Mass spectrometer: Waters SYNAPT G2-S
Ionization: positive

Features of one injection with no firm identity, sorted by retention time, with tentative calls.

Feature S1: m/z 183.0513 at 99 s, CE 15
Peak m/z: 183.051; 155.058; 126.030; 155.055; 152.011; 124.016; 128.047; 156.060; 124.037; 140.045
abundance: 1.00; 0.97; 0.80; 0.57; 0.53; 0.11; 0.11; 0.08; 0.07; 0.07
ion: precursor; C5H7N4O2+ (loss of CO); C4H4N3O2+ (loss of C2H3NO); -; -; -; C4H6N3O2+ (loss of C2HNO); -; -; C5H6N3O2+ (loss of HNCO)
What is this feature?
C6H7N4O3+; most likely C6H6N4O3 as [M+H]+. No structure assigned. Class: Imidazopyrimidines. A better scan would help confirm this.
Possible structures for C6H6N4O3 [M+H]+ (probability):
  33% 1-methyluric acid, Cn1c(=O)[nH]c2[nH]c(=O)[nH]c2c1=O
  25% 3-methyl-4,9-dihydropurine-2,6,8-trione, CN1C(=O)NC(=O)C2=NC(=O)NC21
  16% CN1C(=O)NC(=N)C(=NC=O)C1=O
  7% 2-methoxy-7,9-dihydro-1H-purine-6,8-dione, COc1nc2[nH]c(=O)[nH]c2c(=O)[nH]1
  19% none of these

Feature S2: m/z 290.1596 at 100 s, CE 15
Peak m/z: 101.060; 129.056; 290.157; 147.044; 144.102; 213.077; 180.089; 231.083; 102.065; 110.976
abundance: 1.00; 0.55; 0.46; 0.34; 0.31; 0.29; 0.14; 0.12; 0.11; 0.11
ion: C5H9O2+; C6H9O3+; precursor; C9H7O2+; C7H14NO2+; C10H13O5+ (loss of C3H11NO); -; -; -; -
What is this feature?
Tentative composition C13H24NO6+. A better scan would help confirm this.

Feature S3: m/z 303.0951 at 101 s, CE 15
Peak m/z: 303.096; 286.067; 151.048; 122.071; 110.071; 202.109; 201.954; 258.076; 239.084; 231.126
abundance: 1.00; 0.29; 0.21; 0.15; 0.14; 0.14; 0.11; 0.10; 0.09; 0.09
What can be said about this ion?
Losses from the precursor: NH3 to 286.067. Candidate ion formulas, none certain: C13H16N2NaO5+ (score 0.16, explains 73%); C10H15N4O7+ (score 0.08, explains 61%).
